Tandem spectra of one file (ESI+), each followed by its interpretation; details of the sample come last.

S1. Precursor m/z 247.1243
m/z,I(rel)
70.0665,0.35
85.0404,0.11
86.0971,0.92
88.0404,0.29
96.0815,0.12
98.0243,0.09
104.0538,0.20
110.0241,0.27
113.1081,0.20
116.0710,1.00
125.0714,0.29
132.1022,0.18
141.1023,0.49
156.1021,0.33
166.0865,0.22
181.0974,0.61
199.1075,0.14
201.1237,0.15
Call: By mass alone: 156.1021 C8H14NO2+, 141.1023 C7H13N2O+, 132.1022 C6H14NO2+, 125.0714 C6H9N2O+, 116.0710 C5H10NO2+, 113.1081 C6H13N2+, 98.0243 C4H4NO2+, 96.0815 C6H10N+, 86.0971 C5H12N+. No formula scored well. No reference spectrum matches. It comes off at 34 s.

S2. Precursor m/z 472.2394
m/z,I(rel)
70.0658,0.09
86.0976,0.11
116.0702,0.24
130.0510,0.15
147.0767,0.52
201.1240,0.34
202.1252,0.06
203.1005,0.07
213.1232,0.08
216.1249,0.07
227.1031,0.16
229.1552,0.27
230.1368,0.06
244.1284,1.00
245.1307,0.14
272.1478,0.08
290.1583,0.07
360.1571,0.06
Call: Likely formula C20H33N5O8 ([M+H]+, ion C20H34N5O8+). It comes off at 73 s.
Annotated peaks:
- 360.1571 C18H22N3O5+ (C2H12N2O3 lost)
- 229.1552 C11H21N2O3+
- 227.1031 C10H15N2O4+
- 216.1249 C11H14N5+
- 213.1232 C10H17N2O3+
- 201.1240 C9H17N2O3+
- 147.0767 C5H11N2O3+
- 130.0510 C5H8NO3+
- 116.0702 C5H10NO2+
- 86.0976 C5H12N+
- 70.0658 C4H8N+

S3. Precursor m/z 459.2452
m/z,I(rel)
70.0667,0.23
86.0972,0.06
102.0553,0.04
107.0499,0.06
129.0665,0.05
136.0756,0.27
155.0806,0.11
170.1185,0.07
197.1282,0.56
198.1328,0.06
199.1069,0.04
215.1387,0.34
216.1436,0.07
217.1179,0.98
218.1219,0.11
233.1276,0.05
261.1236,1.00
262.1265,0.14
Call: Likely formula C20H34N4O8 ([M+H]+, ion C20H35N4O8+). It comes off at 106 s.
Possible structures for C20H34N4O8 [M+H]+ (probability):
- CCC(C)C(NC(=O)C(N)CCC(=O)O)C(=O)N1CCCC1C(=O)NC(C(=O)O)C(C)O (in silico) (0.09)
- CC(C)CC(NC(=O)C(N)CCC(=O)O)C(=O)N1CCCC1C(=O)NC(C(=O)O)C(C)O (in silico) (0.06)
- not listed (0.85)
Annotated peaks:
- 217.1179 C9H17N2O4+
- 215.1387 C10H19N2O3+
- 197.1282 C10H17N2O2+
- 170.1185 C9H16NO2+
- 136.0756 C8H10NO+
- 129.0665 C5H9N2O2+
- 107.0499 C7H7O+
- 102.0553 C4H8NO2+
- 86.0972 C5H12N+

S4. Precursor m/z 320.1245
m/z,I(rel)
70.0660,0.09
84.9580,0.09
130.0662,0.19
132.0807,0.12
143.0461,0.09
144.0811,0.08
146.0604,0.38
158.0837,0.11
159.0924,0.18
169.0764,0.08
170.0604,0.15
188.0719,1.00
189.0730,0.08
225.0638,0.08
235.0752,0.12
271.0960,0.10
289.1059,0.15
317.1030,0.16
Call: Likely formula C15H17N3O5 ([M+H]+, ion C15H18N3O5+). Likely class: Carboxylic acids and derivatives. It comes off at 114 s.
Possible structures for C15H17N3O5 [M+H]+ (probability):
- aspartyltryptophan, NC(CC(=O)O)C(=O)NC(Cc1c[nH]c2ccccc12)C(=O)O (0.21)
- not listed (0.79)
Annotated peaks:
- 289.1059 C14H15N3O4+•
- 235.0752 C14H9N3O+•
- 188.0719 C11H10NO2+ (C4H8N2O3 lost)
- 170.0604 C11H8NO+ (C4H10N2O4 lost)
- 169.0764 C11H9N2+ (C4H9NO5 lost)
- 159.0924 C10H11N2+ (C5H7NO5 lost)
- 158.0837 C10H10N2+•
- 146.0604 C9H8NO+ (C6H10N2O4 lost)
- 144.0811 C10H10N+ (C5H8N2O5 lost)
- 143.0461 C5H7N2O3+ (C10H11NO2 lost)
- 132.0807 C9H10N+ (C6H8N2O5 lost)
- 130.0662 C9H8N+ (C6H10N2O5 lost)
- 70.0660 C4H8N+

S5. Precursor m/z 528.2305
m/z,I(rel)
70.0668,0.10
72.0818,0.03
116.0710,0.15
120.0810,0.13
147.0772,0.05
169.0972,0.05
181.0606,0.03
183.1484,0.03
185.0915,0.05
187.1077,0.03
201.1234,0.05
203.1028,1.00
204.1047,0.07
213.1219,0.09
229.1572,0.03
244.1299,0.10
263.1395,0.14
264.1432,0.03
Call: By mass alone: 169.0972 C8H13N2O2+, 120.0810 C8H10N+, 116.0710 C5H10NO2+. Candidate ion formulas, none certain: C22H34N5O10+, score 0.10. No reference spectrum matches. It comes off at 141 s.

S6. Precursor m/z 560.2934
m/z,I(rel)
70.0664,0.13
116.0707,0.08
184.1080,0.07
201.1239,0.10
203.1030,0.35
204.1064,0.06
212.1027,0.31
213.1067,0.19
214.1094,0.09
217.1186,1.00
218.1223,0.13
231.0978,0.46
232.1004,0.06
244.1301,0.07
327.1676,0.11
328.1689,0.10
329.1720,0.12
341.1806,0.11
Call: Likely formula C24H41N5O10 ([M+H]+, ion C24H42N5O10+). Likely class: Polypeptides. It comes off at 161 s.
Possible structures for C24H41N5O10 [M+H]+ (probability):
- CCC(C)C(NC(=O)C(CCC(=O)O)NC(=O)C(N)C(C)O)C(=O)N1CCCC1C(=O)NC(C(=O)O)C(C)O (in silico) (0.12)
- CC(C)CC(NC(=O)C(CCC(=O)O)NC(=O)C(N)C(C)O)C(=O)N1CCCC1C(=O)NC(C(=O)O)C(C)O (in silico) (0.07)
- not listed (0.81)
Annotated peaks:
- 341.1806 C14H29O9+
- 329.1720 C15H25N2O6+
- 327.1676 C14H23N4O5+
- 244.1301 C10H18N3O4+
- 231.0978 C9H15N2O5+
- 217.1186 C9H17N2O4+
- 212.1027 C9H14N3O3+
- 203.1030 C8H15N2O4+
- 201.1239 C9H17N2O3+
- 184.1080 C8H14N3O2+
- 116.0707 C5H10NO2+

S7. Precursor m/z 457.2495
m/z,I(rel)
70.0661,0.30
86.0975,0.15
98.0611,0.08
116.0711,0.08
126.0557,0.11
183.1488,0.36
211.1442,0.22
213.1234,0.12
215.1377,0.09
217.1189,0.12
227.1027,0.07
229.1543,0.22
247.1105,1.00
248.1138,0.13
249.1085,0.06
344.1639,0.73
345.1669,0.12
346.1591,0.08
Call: By mass alone: 126.0557 C6H8NO2+, 116.0711 C5H10NO2+. No formula scored well. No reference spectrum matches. It comes off at 180 s.

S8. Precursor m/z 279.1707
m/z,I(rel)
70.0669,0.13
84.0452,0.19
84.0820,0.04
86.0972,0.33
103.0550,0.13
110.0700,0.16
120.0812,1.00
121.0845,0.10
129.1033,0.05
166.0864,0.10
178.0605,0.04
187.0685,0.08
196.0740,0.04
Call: Tentatively H-Leu-Phe-OH, CC(C)CC(N)C(=O)NC(Cc1ccccc1)C(=O)O or a related isomer (C15H22N2O3, [M+H]+). Likely class: Carboxylic acids and derivatives. It comes off at 182 s.
Possible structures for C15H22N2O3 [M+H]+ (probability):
- H-Leu-Phe-OH, CC(C)CC(N)C(=O)NC(Cc1ccccc1)C(=O)O (0.30)
- Phenylalanylisoleucine, CCC(C)C(NC(=O)C(N)Cc1ccccc1)C(=O)O (0.11)
- H-Ile-Phe, CCC(C)C(N)C(=O)NC(Cc1ccccc1)C(=O)O (0.08)
- H-Phe-Leu-OH, CC(C)CC(NC(=O)C(N)Cc1ccccc1)C(=O)O (0.03)
- not listed (0.48)
Annotated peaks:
- 166.0864 C9H12NO2+ (C6H11NO lost)
- 129.1033 C6H13N2O+ (C9H10O2 lost)
- 120.0812 C8H10N+ (C7H13NO3 lost)
- 103.0550 C8H7+ (C7H16N2O3 lost)
- 86.0972 C5H12N+ (C10H11NO3 lost)
- 84.0820 C5H10N+ (C10H13NO3 lost)
- 84.0452 C4H6NO+ (C11H17NO2 lost)

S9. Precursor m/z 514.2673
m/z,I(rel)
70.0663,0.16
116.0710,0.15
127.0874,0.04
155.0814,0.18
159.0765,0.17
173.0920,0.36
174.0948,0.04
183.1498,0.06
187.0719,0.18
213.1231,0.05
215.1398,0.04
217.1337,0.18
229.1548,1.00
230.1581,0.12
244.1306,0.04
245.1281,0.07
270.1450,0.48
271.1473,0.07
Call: By mass alone: 173.0920 C7H13N2O3+, 159.0765 C6H11N2O3+, 155.0814 C7H11N2O2+, 116.0710 C5H10NO2+. No formula scored well. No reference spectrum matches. It comes off at 183 s.

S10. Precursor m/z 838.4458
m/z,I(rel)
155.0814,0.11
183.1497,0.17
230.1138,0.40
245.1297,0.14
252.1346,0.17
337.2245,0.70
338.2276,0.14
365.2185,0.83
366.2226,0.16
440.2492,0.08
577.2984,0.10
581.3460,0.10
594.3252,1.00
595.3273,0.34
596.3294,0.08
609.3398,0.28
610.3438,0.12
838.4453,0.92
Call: Tentatively CCC(C)C(NC(=O)C1CCCN1C(=O)CNC(=O)C1CCCN1C(=O)C(Cc1ccccc1)NC(=O)C1CCCN1)C(=O)N1CCCC1C(=O)NC(CC(N)=O)C(=O)O or a related isomer (C41H59N9O10, [M+H]+). It comes off at 208 s.
Possible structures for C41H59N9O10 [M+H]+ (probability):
- CCC(C)C(NC(=O)C1CCCN1C(=O)CNC(=O)C1CCCN1C(=O)C(Cc1ccccc1)NC(=O)C1CCCN1)C(=O)N1CCCC1C(=O)NC(CC(N)=O)C(=O)O (0.52)
- CC(C)CC(NC(=O)C1CCCN1C(=O)CNC(=O)C1CCCN1C(=O)C(Cc1ccccc1)NC(=O)C1CCCN1)C(=O)N1CCCC1C(=O)NC(CC(N)=O)C(=O)O (in silico) (0.05)
- not listed (0.43)
Annotated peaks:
- 838.4453 C41H60N9O10+ (precursor)
- 594.3252 C27H44N7O8+
- 577.2984 C27H41N6O8+
- 440.2492 C19H38NO10+
- 337.2245 C17H29N4O3+
- 252.1346 C12H18N3O3+
- 245.1297 C14H17N2O2+
- 230.1138 C9H16N3O4+
- 183.1497 C10H19N2O+
- 155.0814 C7H11N2O2+

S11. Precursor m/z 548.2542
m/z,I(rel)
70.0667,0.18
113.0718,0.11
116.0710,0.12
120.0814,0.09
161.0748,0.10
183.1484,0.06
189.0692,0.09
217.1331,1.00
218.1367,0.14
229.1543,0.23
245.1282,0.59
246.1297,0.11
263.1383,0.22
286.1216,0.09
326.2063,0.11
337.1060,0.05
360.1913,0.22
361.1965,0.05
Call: By mass alone: 120.0814 C8H10N+, 116.0710 C5H10NO2+. No formula scored well. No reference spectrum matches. It comes off at 212 s.

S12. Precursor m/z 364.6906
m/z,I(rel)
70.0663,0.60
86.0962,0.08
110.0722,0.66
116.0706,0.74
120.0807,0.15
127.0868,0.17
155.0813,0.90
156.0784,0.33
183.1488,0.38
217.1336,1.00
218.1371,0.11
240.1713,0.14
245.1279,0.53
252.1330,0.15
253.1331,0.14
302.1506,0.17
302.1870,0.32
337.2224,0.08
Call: By mass alone: 127.0868 C6H11N2O+, 120.0807 C8H10N+, 116.0706 C5H10NO2+, 86.0962 C5H12N+. No formula scored well. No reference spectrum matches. It comes off at 219 s.

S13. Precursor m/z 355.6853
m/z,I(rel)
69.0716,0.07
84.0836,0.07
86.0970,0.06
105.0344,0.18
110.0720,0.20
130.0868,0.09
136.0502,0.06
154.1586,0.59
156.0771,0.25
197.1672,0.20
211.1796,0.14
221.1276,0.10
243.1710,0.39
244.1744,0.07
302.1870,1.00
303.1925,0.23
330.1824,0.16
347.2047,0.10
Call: By mass alone: 130.0868 C6H12NO2+, 110.0720 C5H8N3+, 86.0970 C5H12N+. No formula scored well. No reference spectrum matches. It comes off at 225 s.

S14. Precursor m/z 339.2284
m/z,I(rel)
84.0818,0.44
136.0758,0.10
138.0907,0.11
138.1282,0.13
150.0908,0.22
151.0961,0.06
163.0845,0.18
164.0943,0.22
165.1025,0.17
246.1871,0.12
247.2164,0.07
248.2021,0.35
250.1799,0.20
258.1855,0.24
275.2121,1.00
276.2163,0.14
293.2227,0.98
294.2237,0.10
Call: Likely formula C18H30N2O4 ([M+H]+, ion C18H31N2O4+). It comes off at 275 s.
Annotated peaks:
- 293.2227 C17H29N2O2+ (CH2O2 lost)
- 275.2121 C17H27N2O+ (CH2O2 + H2O lost)
- 258.1855 C17H24NO+ (CH7NO3 lost)
- 250.1799 C15H24NO2+ (C3H7NO2 lost)
- 248.2021 C16H26NO+ (C2H5NO3 lost)
- 165.1025 C9H13N2O+ (C9H18O3 lost)
- 164.0943 C9H12N2O+•
- 150.0908 C9H12NO+ (C9H19NO3 lost)
- 138.1282 C9H16N+
- 136.0758 C8H10NO+
- 84.0818 C5H10N+

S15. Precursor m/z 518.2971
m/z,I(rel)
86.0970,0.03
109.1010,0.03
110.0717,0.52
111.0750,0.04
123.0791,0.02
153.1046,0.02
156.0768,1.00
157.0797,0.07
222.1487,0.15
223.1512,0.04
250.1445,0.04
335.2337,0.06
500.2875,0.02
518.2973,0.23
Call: By mass alone: 156.0768 C6H10N3O2+, 110.0717 C5H8N3+. No formula scored well. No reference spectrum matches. It comes off at 290 s.

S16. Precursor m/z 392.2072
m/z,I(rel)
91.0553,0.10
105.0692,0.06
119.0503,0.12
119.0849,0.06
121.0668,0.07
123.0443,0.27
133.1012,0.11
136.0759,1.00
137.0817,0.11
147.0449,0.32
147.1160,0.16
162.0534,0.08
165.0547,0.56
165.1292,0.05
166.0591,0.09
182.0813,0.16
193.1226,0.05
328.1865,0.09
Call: Likely formula C21H29NO6 ([M+H]+, ion C21H30NO6+). It comes off at 302 s.
Annotated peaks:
- 193.1226 C12H17O2+ (C9H13NO4 lost)
- 182.0813 C9H12NO3+
- 165.0547 C9H9O3+
- 147.0449 C9H7O2+
- 136.0759 C8H10NO+
- 133.1012 C10H13+
- 123.0443 C7H7O2+
- 119.0849 C9H11+
- 119.0503 C8H7O+
- 105.0692 C8H9+
- 91.0553 C7H7+

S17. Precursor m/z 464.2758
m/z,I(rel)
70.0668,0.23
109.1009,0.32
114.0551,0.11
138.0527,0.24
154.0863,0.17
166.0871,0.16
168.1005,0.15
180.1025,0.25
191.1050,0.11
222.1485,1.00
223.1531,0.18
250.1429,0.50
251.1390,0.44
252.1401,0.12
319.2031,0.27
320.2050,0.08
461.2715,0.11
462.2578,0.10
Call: By mass alone: 166.0871 C9H12NO2+, 154.0863 C8H12NO2+, 114.0551 C5H8NO2+. No formula scored well. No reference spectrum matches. It comes off at 338 s.

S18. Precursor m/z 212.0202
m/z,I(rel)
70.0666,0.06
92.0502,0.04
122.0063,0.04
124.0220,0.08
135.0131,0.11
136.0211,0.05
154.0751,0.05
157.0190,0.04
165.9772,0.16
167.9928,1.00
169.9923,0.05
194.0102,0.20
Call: Tentative composition C9H10NOS2+. This spectrum alone may not be enough to confirm it. It comes off at 451 s.

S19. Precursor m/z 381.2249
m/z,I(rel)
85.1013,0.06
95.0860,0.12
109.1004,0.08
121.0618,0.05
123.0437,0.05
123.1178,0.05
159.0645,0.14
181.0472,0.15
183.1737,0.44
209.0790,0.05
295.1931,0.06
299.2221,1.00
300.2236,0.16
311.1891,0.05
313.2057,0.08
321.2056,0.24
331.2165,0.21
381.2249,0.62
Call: By mass alone: 95.0860 C7H11+, 85.1013 C6H13+. No formula scored well. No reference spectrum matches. It comes off at 473 s.

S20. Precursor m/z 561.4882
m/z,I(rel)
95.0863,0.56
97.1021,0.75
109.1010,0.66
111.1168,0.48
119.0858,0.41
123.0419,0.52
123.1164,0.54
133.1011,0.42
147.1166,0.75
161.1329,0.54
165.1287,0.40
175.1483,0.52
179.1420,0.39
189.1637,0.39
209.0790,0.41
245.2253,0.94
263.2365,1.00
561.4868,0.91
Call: Ion formula C36H65O4+; adduct and structure open. Likely class: Fatty Acyls. It comes off at 481 s.
Annotated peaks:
- 561.4868 C36H65O4+ (precursor)
- 189.1637 C14H21+
- 175.1483 C13H19+
- 165.1287 C11H17O+
- 161.1329 C12H17+
- 147.1166 C11H15+
- 133.1011 C10H13+
- 123.1164 C9H15+
- 119.0858 C9H11+
- 111.1168 C8H15+
- 109.1010 C8H13+
- 97.1021 C7H13+
- 95.0863 C7H11+

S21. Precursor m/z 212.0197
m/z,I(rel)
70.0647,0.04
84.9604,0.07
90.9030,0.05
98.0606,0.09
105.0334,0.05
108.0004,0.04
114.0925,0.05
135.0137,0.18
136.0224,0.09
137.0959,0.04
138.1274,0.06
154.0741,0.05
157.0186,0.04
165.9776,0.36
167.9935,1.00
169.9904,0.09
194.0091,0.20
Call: Tentatively 2-(1,3-benzothiazol-2-ylsulfanyl)ethanol, OCCSc1nc2ccccc2s1 or a related isomer (C9H9NOS2, [M+H]+). Likely class: Benzothiazoles. It comes off at 747 s.
Possible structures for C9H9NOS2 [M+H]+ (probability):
- 2-(1,3-benzothiazol-2-ylsulfanyl)ethanol, OCCSc1nc2ccccc2s1 (0.41)
- 1-(1,3-benzothiazol-2-ylsulfanyl)ethanol, CC(O)Sc1nc2ccccc2s1 (0.03)
- 2-(2,1-benzothiazol-3-ylsulfanyl)ethanol, OCCSc1snc2ccccc12 (0.03)
- not listed (0.53)
Annotated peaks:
- 194.0091 C9H8NS2+ (H2O lost)
- 167.9935 C7H6NS2+ (C2H4O lost)
- 165.9776 C7H4NS2+ (C2H6O lost)
- 136.0224 C7H6NS+ (C2H4OS lost)
- 135.0137 C7H5NS+•
- 105.0334 C7H5O+ (C2H5NS2 lost)
- 98.0606 C5H8NO+ (C4H2S2 lost)

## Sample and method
Source: Homo sapiens
Instrument: maXis
Method: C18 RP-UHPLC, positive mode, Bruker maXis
Material: milk feed
Clinical group: preterm infant
Dataset: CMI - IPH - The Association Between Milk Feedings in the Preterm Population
